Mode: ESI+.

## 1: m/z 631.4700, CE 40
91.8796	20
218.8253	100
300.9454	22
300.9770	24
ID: Best ion formula, uncertain: C40H64NaO4+. Some main peaks are unassigned, so the spectrum may be mixed. Retention time: 1.2 min.

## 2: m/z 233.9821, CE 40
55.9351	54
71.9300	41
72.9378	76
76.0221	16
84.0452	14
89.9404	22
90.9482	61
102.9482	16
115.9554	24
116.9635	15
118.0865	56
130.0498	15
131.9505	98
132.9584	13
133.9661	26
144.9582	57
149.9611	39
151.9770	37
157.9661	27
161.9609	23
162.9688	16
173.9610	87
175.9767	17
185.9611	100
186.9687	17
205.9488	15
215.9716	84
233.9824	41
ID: Likely inorganic or metal-containing ion. Estimated probability 0.80. Retention time: 1.5 min.

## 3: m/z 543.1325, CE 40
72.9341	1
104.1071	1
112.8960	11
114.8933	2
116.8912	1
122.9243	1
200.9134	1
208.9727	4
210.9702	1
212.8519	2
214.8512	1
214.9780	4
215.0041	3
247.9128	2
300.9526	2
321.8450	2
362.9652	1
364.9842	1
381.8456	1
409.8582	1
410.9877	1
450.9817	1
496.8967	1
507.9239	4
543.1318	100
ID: Best ion formula, uncertain: C21H28NaO15+. A better scan would help confirm this. Retention time: 1.3 min.

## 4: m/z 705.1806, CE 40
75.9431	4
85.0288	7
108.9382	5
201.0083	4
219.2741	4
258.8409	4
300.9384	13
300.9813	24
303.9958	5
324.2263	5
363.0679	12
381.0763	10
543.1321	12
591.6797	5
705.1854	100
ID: Mass differences fit C12H20O10 to 381.0763. Low-mass fragments fit 85.0288 C4H5O2+. Formula: undetermined. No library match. Retention time: 1.5 min.

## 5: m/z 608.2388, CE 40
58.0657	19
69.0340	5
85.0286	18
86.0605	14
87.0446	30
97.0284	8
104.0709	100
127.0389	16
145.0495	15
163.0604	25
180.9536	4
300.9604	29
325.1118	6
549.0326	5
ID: Best ion formula, uncertain: C22H42NO18+. Estimated probability 0.73. Retention time: 1.4 min.
Assigned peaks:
69.0340 C4H5O+
85.0286 C4H5O2+
87.0446 C4H7O2+
97.0284 C5H5O2+
127.0389 C6H7O3+
145.0495 C6H9O4+
163.0604 C6H11O5+

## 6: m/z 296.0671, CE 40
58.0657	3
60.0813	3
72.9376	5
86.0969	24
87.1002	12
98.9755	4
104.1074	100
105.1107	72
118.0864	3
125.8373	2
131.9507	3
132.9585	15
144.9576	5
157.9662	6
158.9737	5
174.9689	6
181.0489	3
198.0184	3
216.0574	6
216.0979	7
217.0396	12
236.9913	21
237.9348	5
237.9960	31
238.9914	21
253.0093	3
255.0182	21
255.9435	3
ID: Ion formula C8H20KNO6P+; adduct and structure open. This ion alone may not settle the call. Some main peaks are unassigned, so the spectrum may be mixed. Retention time: 1.3 min.

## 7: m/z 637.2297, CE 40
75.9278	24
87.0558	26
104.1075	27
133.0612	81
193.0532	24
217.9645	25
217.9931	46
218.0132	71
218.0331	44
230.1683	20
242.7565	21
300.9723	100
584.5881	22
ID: Low-mass fragments fit 104.1075 C5H14NO+, 87.0558 C3H7N2O+. Possible markers: 104.1075 (choline). Formula: undetermined. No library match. Retention time: 1.3 min.

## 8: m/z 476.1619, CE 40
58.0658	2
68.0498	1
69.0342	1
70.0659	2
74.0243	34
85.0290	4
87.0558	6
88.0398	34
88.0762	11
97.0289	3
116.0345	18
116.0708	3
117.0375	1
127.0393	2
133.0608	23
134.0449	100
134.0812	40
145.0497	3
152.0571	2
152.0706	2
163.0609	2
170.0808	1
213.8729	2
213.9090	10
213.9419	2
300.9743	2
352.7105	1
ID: Low-mass fragments fit 134.0812 C5H12NO3+, 116.0345 C4H6NO3+, 88.0762 C4H10NO+, 88.0398 C3H6NO2+, 87.0558 C3H7N2O+, 74.0243 C2H4NO2+. Ranked ion formulas (unconfirmed): C17H26N5O11+ (90% of fragment height). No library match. Retention time: 1.4 min.

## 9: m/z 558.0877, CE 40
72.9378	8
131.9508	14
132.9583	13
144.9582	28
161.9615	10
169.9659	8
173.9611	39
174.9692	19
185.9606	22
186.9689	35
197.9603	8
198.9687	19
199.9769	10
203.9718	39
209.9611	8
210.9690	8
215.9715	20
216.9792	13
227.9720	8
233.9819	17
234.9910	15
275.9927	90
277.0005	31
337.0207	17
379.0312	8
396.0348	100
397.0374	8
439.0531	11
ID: Likely inorganic or metal-containing ion. Estimated probability 0.80. Retention time: 1.4 min.

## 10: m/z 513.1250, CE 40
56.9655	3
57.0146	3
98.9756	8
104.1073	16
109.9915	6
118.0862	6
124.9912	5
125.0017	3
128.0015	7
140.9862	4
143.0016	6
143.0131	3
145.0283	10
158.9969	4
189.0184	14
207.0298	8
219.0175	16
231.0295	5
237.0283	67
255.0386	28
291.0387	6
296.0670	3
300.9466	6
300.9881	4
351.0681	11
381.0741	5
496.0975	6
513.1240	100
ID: Mass differences fit C12H20O10 to 189.0184. Low-mass fragments fit 118.0862 C5H12NO2+, 104.1073 C5H14NO+. Possible markers: 104.1073 (choline). Formula: undetermined. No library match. Retention time: 1.3 min.

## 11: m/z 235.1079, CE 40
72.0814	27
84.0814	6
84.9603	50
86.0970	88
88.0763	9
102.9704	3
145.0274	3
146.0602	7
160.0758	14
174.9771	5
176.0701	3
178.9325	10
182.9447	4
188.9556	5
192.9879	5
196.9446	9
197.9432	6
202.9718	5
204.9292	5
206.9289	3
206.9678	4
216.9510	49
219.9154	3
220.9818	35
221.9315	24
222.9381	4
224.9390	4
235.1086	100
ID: Best ion formula, uncertain: C12H15N2O3+. A better scan would help confirm this. The spectrum may be mixed. Retention time: 1.2 min.

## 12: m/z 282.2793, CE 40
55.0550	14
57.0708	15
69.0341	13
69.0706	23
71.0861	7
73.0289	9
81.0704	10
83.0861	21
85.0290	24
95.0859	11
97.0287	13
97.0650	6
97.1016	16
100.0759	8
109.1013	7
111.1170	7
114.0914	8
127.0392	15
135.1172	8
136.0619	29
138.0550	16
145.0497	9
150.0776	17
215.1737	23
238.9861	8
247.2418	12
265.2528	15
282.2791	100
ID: Mass differences fit NH3 to 265.2528, H2O + NH3 to 247.2418. Low-mass fragments fit 111.1170 C8H15+, 109.1013 C8H13+, 100.0759 C5H10NO+, 97.1016 C7H13+, 97.0650 C6H9O+, 95.0859 C7H11+, 83.0861 C6H11+, 81.0704 C6H9+, 73.0289 C3H5O2+, 71.0861 C5H11+, 69.0706 C5H9+, 69.0341 C4H5O+, 57.0708 C4H9+, 55.0550 C4H7+. Formula: undetermined. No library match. Retention time: 1.5 min.

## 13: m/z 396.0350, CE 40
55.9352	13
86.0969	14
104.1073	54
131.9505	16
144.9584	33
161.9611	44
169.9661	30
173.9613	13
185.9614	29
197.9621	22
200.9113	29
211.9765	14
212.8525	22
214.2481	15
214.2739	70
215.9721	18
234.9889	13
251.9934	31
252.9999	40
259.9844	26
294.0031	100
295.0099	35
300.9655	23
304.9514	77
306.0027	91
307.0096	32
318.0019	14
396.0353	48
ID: Likely inorganic or metal-containing ion. Estimated probability 0.80. Retention time: 1.3 min.

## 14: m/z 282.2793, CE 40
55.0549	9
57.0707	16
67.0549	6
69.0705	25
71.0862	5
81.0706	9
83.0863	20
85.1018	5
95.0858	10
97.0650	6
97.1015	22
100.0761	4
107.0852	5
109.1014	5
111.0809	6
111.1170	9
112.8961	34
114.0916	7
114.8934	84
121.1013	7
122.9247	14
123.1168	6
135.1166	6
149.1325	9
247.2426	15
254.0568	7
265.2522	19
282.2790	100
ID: Ion formula C18H36NO+; adduct and structure open. Class: Fatty Acyls. Estimated probability 0.93. Retention time: 1.2 min.
Assigned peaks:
55.0549 C4H7+
57.0707 C4H9+
67.0549 C5H7+
69.0705 C5H9+
71.0862 C5H11+
81.0706 C6H9+
83.0863 C6H11+
85.1018 C6H13+
95.0858 C7H11+
97.0650 C6H9O+
97.1015 C7H13+
100.0761 C5H10NO+
107.0852 C8H11+
109.1014 C8H13+
111.0809 C7H11O+
111.1170 C8H15+
114.0916 C6H12NO+
121.1013 C9H13+
123.1168 C9H15+
135.1166 C10H15+
149.1325 C11H17+
247.2426 C18H31+
265.2522 C18H33O+
282.2790 C18H36NO+ (precursor)

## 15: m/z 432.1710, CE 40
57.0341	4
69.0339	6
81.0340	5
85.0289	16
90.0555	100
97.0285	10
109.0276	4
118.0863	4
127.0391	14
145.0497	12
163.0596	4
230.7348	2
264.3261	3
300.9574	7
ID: Ranked ion formulas (unconfirmed): C15H30NO13+ (77% of fragment height). Under C15H30NO13+: fragment formulas: 163.0596 C6H11O5+, 145.0497 C6H9O4+, 127.0391 C6H7O3+, 97.0285 C5H5O2+, 85.0289 C4H5O2+, 81.0340 C5H5O+, 69.0339 C4H5O+. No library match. Retention time: 1.5 min.

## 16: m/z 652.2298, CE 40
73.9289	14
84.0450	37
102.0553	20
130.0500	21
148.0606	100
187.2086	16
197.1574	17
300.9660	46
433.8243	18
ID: Low-mass fragments fit 130.0500 C5H8NO3+, 102.0553 C4H8NO2+, 84.0450 C4H6NO+. Possible markers: 84.0450 (glutamate or glutamine fragment). Formula: undetermined. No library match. Retention time: 1.5 min.

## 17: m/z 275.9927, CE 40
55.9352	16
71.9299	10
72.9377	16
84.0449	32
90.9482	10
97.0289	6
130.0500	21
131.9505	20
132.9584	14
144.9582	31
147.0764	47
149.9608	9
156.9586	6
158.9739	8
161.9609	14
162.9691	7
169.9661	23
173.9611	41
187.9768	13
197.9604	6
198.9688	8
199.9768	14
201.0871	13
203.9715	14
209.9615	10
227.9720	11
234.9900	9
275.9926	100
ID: Likely inorganic or metal-containing ion. Estimated probability 0.80. Retention time: 1.4 min.

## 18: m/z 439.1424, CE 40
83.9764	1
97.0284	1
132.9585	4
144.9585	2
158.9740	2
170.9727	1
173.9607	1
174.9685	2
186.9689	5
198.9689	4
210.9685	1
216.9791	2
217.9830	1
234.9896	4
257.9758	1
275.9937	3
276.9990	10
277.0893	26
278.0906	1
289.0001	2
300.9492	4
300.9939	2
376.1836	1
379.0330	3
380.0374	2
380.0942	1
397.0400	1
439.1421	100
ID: C15H28NaO13+; most likely C15H28O13 as [M+Na]+. No structure assigned. Retention time: 1.5 min.

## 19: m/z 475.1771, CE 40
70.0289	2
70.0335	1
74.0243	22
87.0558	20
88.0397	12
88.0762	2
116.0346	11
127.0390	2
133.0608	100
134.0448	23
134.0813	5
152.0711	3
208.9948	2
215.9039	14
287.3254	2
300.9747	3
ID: Ranked ion formulas (unconfirmed): C16H31N2O14+ (81% of fragment height). Under C16H31N2O14+: peaks explained: 134.0813 C5H12NO3+, 134.0448 C4H8NO4+, 133.0608 C4H9N2O3+, 116.0346 C4H6NO3+, 88.0397 C3H6NO2+, 87.0558 C3H7N2O+, 74.0243 C2H4NO2+. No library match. Retention time: 1.5 min.

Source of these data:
Species: Triticum aestivum
Acquired on: Thermo Q Exactive HF-X Orbitrap
Sample metadata: method: positive polarity, C18; extract: 80% methanol; material: grain; strain: Zhengmai 7698; chromatography: Reversed phase; Thermo Hypersil GOLD C18 (100 x 2.1mm, 1.9um); sample source: wheat grains
Data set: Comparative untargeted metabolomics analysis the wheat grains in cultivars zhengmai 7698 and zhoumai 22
